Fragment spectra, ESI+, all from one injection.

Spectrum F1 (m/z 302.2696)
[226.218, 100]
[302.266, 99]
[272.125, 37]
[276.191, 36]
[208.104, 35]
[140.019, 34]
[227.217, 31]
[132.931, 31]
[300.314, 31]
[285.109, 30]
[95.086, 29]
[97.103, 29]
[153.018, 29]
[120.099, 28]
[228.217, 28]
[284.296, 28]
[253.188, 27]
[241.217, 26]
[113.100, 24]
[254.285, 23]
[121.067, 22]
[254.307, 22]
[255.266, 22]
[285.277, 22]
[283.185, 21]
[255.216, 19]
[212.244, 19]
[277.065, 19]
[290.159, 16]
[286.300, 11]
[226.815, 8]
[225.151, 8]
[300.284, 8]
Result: Tentative composition C17H36NO3+. This scan alone may not settle the call. Some main peaks are unassigned, so the spectrum may be mixed. Observed at 338 s.

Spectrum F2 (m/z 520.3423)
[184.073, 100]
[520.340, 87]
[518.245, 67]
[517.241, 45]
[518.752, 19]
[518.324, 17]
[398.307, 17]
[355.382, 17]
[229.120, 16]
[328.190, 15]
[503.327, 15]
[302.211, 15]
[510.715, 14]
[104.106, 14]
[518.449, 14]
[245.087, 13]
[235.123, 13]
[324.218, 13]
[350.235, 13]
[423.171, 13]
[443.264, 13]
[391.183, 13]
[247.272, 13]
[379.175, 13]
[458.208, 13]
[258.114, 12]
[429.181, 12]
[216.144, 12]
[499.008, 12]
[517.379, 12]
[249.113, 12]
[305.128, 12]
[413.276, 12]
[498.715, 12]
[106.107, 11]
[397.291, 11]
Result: Tentative composition C26H51NO7P+. This scan alone may not settle the call. Observed at 340 s.

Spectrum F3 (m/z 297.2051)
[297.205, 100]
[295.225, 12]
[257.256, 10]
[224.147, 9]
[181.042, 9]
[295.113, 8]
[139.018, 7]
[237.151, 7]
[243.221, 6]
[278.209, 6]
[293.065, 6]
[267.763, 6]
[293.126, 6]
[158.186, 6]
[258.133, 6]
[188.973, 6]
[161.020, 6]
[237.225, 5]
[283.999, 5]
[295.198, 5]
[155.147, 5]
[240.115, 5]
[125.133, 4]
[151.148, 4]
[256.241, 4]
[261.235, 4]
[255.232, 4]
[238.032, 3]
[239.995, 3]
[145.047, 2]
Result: Tentative composition C15H30NaO4+. This ion alone may not settle the call. Observed at 351 s.

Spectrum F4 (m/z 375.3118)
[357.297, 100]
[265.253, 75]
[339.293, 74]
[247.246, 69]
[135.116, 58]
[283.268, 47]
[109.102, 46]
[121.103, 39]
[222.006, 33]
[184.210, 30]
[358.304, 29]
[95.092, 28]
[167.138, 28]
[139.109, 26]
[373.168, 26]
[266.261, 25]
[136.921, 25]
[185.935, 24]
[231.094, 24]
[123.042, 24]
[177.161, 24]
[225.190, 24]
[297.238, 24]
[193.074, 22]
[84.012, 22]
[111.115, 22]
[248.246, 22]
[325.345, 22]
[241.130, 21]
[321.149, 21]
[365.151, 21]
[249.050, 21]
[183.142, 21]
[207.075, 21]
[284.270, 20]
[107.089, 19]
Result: A weak lead: MG 18:0;O, C21H42O5, [M+H]+. Some main peaks are unassigned, so the spectrum may be mixed. Observed at 366 s.

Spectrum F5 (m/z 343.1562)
[163.077, 100] = C10H11O2+
[105.034, 28] = C7H5O+
[164.079, 10]
[300.173, 3]
[327.280, 3]
Result: [M+H]+ of C20H22O5; best candidate, uncertain: Di(propylene glycol) dibenzoate, CC(COCC(C)OC(=O)c1ccccc1)OC(=O)c1ccccc1. Class: Benzene and substituted derivatives. Observed at 373 s.
Ranked candidates for C20H22O5 [M+H]+: Di(propylene glycol) dibenzoate, CC(COCC(C)OC(=O)c1ccccc1)OC(=O)c1ccccc1: 0.58; 2-(2-benzoyloxypropoxy)propyl benzoate, CC(COC(=O)c1ccccc1)OCC(C)OC(=O)c1ccccc1: 0.11; 3-(3-benzoyloxypropoxy)propyl benzoate, O=C(OCCCOCCCOC(=O)c1ccccc1)c1ccccc1: 0.10; 2-(1-benzoyloxypropan-2-yloxy)propyl benzoate, CC(COC(=O)c1ccccc1)OC(C)COC(=O)c1ccccc1: 0.09; other: 0.12

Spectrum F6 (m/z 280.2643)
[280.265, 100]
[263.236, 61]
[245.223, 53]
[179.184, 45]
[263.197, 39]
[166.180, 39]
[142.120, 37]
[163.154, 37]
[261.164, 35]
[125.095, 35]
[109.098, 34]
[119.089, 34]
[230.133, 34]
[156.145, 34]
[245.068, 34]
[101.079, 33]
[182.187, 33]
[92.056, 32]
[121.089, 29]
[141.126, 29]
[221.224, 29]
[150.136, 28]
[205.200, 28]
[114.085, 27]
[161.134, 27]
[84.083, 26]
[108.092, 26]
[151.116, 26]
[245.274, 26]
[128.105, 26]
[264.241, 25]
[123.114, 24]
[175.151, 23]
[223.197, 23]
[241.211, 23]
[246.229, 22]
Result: Tentative composition C18H34NO+. Some main peaks are unassigned, so the spectrum may be mixed. Observed at 422 s.

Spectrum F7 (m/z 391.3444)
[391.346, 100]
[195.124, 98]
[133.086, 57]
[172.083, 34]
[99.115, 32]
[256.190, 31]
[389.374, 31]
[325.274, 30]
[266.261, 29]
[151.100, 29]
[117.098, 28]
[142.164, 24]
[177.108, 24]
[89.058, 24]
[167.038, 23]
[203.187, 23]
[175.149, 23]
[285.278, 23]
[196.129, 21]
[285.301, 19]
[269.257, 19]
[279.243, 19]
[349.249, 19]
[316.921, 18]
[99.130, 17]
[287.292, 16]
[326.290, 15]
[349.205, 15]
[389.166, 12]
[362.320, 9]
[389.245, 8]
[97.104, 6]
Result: Tentative composition C22H47O5+. Observed at 453 s.

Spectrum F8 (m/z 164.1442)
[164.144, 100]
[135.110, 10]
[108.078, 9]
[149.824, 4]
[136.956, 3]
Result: Tentative composition C11H18N+. This scan alone may not settle the call. Observed at 513 s.

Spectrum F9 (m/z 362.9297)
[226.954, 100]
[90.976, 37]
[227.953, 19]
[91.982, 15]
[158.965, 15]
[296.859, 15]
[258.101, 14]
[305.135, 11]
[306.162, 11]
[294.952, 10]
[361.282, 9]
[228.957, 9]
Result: Reads as inorganic or metal-containing ion. Observed at 521 s.

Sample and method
Source: Homo sapiens
Instrument: maXis
Study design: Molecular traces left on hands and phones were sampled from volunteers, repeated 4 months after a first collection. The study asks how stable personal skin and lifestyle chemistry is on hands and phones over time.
Material: hand skin swab
Method: maXis Impact, ESI positive
Time: 4 months after first collection (Time2)
Extract: ethanol-water (1:1)
Dataset: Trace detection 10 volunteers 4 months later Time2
